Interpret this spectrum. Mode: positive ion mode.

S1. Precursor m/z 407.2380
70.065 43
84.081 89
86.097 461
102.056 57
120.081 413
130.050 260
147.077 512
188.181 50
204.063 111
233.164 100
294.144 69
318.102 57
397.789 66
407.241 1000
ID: By mass alone: 147.077 C5H11N2O3+, 130.050 C5H8NO3+, 120.081 C8H10N+, 86.097 C5H12N+, 84.081 C5H10N+, 70.065 C4H8N+. Often a marker: 120.081 (phenylalanine immonium), 86.097 (leucine or isoleucine immonium), 84.081 (lysine or pipecolate immonium); isomers are possible. RT 110 s.
